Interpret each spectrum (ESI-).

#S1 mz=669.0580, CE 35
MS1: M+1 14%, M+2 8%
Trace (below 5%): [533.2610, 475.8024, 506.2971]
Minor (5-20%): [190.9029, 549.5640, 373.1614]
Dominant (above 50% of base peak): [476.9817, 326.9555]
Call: Likely inorganic or metal-containing ion. (p = 0.65). Observed at 15.5 min.

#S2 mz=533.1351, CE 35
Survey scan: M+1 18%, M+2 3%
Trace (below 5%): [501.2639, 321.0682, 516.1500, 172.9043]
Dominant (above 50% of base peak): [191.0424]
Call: Candidate ion formulas, none certain: C23H25N4O9S- (score 0.09, explains 77%). Observed at 15.9 min.

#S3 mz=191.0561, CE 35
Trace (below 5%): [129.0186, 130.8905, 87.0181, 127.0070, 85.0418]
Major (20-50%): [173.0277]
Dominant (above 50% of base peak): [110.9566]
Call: Ion formula probably C7H11O6-. Much of the strong signal is not assigned to this ion. The spectrum may be mixed. Observed at 15.3 min.

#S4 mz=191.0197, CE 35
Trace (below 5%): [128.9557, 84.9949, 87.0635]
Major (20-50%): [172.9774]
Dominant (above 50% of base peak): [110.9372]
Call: Likely inorganic or metal-containing ion. (p = 0.80) The spectrum may be mixed. Observed at 15.4 min.

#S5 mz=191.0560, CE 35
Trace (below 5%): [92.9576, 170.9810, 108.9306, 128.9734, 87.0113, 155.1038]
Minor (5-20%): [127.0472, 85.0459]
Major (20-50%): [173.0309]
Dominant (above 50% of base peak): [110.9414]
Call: Ion formula probably C7H11O6-. This scan alone may not settle the call. Much of the strong signal is not assigned to this ion. The spectrum may be mixed. Observed at 16.8 min.

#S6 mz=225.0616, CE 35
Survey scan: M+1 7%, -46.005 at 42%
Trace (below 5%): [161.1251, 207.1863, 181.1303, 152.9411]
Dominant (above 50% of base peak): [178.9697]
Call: Ion formula probably C7H13O8-. This scan alone may not settle the call. Much of the strong signal is not assigned to this ion. Observed at 16.2 min.

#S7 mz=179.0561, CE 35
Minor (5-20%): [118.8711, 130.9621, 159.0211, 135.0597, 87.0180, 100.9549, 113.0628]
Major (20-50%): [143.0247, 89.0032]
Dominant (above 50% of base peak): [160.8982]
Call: Ion formula probably C6H11O6-. Much of the strong signal is not assigned to this ion. The spectrum may be mixed. Observed at 17.1 min.

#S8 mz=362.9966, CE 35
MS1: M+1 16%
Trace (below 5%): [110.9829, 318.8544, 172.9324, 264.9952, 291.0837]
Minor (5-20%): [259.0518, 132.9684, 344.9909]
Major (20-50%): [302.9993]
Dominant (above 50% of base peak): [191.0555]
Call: Likely inorganic or metal-containing ion. This scan alone may not settle the call. (p = 0.78). Observed at 17.1 min.

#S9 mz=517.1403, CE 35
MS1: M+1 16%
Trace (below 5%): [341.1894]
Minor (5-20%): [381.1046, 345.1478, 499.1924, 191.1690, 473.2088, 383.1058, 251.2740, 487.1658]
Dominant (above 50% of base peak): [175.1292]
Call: Ion formula probably C18H29O17-. This scan alone may not settle the call. Much of the strong signal is not assigned to this ion. Observed at 17.9 min.

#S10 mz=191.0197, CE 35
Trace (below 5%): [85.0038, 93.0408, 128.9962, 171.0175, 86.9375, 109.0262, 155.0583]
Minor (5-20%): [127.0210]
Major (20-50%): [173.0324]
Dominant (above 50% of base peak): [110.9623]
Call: Ion formula probably C6H7O7-. This scan alone may not settle the call. Much of the strong signal is not assigned to this ion. The spectrum may be mixed. Observed at 16.3 min.

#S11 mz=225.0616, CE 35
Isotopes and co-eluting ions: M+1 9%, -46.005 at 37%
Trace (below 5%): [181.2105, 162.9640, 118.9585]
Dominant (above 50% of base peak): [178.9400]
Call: Ion formula probably C7H13O8-. This ion alone may not settle the call. Much of the strong signal is not assigned to this ion. Observed at 15.8 min.

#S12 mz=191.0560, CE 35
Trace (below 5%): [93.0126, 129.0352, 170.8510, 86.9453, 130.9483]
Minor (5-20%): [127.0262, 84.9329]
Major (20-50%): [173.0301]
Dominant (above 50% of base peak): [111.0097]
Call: Ion formula probably C7H11O6-. (p = 0.65) The spectrum may be mixed. Observed at 16.4 min.
Assigned peaks: 111.0097 C5H3O3- (C2H8O3 lost)

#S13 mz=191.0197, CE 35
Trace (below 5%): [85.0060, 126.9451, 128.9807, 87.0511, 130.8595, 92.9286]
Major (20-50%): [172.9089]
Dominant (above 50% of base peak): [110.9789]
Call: Ion formula probably C6H7O7-. This scan alone may not settle the call. Much of the strong signal is not assigned to this ion. The spectrum may be mixed. Observed at 15.8 min.

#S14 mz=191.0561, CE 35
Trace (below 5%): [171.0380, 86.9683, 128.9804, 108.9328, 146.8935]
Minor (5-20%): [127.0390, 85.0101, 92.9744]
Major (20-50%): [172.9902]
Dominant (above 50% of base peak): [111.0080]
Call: Ion formula probably C7H11O6-. (p = 0.82) The spectrum may be mixed. Observed at 17.7 min.
Structure candidates for C7H12O6 [M-H]-, most likely first: 0.14 O=COC1C(CO)OCC(O)C1O; 0.11 Quinic acid, O=C(O)C1(O)CC(O)C(O)C(O)C1; 0.75 none of these
Assigned peaks: 111.0080 C5H3O3- (C2H8O3 lost)

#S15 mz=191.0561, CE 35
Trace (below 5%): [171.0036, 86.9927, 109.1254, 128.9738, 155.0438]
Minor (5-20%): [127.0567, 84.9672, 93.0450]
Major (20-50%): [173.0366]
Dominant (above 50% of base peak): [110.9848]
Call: Ion formula probably C7H11O6-. Much of the strong signal is not assigned to this ion. The spectrum may be mixed. Observed at 17.3 min.

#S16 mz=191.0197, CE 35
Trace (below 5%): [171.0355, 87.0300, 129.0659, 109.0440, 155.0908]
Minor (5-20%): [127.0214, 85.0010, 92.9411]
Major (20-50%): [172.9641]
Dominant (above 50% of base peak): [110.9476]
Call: Ion formula probably C6H7O7-. Much of the strong signal is not assigned to this ion. The spectrum may be mixed. Observed at 17.2 min.

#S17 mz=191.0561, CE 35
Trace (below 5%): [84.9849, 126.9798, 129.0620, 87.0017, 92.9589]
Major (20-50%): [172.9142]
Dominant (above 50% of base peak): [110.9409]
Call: Ion formula probably C7H11O6-. Much of the strong signal is not assigned to this ion. The spectrum may be mixed. Observed at 15.9 min.

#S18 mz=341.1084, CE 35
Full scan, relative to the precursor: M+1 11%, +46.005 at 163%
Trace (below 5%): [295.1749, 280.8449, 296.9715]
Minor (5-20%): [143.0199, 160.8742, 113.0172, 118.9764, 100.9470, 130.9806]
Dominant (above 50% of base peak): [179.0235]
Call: Ion formula probably C12H21O11-. This scan alone may not settle the call. Much of the strong signal is not assigned to this ion. Observed at 17.4 min.

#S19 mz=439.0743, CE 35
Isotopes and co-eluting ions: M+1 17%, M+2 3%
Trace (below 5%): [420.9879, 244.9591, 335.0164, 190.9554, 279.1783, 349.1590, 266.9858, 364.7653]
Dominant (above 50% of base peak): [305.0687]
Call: No annotation. Observed at 16.9 min.

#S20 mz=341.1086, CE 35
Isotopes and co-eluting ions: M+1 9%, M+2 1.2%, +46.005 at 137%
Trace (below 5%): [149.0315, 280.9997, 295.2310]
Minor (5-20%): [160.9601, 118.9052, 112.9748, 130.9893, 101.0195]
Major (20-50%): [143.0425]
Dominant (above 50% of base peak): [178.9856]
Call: Ion formula probably C12H21O11-. This scan alone may not settle the call. Much of the strong signal is not assigned to this ion. Observed at 16.0 min.

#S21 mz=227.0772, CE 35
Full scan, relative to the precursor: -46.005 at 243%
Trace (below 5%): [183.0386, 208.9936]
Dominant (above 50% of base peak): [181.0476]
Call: Ion formula probably C7H15O8-. This ion alone may not settle the call. Much of the strong signal is not assigned to this ion. Observed at 17.7 min.

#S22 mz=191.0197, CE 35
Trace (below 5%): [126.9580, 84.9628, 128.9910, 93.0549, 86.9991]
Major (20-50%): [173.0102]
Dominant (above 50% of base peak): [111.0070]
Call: Ion formula probably C6H7O7-. Much of the strong signal is not assigned to this ion. The spectrum may be mixed. Observed at 15.1 min.

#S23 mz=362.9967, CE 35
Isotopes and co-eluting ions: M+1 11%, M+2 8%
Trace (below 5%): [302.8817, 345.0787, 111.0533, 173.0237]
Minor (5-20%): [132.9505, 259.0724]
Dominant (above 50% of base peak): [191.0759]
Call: Likely inorganic or metal-containing ion. This scan alone may not settle the call. (p = 0.78). Observed at 16.1 min.

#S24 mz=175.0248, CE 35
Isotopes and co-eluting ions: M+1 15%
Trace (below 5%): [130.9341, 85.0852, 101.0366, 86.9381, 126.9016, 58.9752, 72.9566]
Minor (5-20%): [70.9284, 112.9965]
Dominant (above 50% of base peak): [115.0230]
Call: Ion formula probably C6H7O6-. This scan alone may not settle the call. Much of the strong signal is not assigned to this ion. Observed at 17.7 min.

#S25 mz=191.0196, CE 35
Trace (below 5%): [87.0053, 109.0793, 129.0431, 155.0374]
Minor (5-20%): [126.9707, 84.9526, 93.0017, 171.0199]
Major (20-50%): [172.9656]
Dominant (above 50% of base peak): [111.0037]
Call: Likely inorganic or metal-containing ion. This scan alone may not settle the call. (p = 0.78) The spectrum may be mixed. Observed at 17.7 min.

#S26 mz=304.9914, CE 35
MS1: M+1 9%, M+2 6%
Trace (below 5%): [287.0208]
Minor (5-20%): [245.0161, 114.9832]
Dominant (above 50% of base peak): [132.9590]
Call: Likely inorganic or metal-containing ion. (p = 0.65). Observed at 16.9 min.

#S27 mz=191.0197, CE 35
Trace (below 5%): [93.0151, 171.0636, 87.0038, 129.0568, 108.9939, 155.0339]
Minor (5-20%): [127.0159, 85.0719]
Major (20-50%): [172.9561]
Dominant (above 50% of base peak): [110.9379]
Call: Ion formula probably C6H7O7-. This scan alone may not settle the call. Much of the strong signal is not assigned to this ion. The spectrum may be mixed. Observed at 16.7 min.

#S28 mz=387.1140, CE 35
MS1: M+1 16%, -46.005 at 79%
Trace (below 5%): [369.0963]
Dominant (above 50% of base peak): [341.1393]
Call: The ion is C13H23O13-. This scan alone may not settle the call. Much of the strong signal is not assigned to this ion. Observed at 17.3 min.

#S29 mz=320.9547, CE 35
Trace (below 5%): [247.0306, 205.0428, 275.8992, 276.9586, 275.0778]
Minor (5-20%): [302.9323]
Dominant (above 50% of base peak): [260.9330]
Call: Likely inorganic or metal-containing ion. (p = 0.65). Observed at 16.6 min.

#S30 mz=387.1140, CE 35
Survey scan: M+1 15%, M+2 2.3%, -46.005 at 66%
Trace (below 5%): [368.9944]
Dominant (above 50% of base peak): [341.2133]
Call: The ion is C13H23O13-. This scan alone may not settle the call. Much of the strong signal is not assigned to this ion. Observed at 17.2 min.

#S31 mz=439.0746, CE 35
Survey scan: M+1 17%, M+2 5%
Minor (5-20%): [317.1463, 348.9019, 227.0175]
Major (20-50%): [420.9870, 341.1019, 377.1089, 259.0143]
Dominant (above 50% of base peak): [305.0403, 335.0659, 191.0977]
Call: Candidate ion formulas, none certain: C17H19N4O6S2- (score 0.26, explains 54%). Observed at 16.1 min.

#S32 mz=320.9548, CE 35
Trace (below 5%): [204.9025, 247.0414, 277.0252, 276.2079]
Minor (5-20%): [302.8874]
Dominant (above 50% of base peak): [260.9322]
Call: Likely inorganic or metal-containing ion. (p = 0.65). Observed at 17.0 min.

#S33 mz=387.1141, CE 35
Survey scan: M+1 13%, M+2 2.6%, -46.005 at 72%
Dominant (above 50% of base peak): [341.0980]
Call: Ion formula probably C13H23O13-. This ion alone may not settle the call. Much of the strong signal is not assigned to this ion. Observed at 15.9 min.

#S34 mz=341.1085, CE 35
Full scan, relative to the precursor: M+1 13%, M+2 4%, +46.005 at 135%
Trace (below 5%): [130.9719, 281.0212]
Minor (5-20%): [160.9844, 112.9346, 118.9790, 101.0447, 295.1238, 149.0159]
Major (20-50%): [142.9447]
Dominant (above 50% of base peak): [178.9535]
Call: Ion formula probably C12H21O11-. This scan alone may not settle the call. Much of the strong signal is not assigned to this ion. Observed at 16.9 min.

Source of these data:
Listed for the study as a whole: Petroselinum crispum, blank sample
Acquired on: LTQ-FT (Thermo Fisher Scientific)
This injection: organism: Petroselinum crispum; treatment: greenhouse grown; cultivar: Paramount; tissue: shoot
Data set: LC-MS analysis of parsley
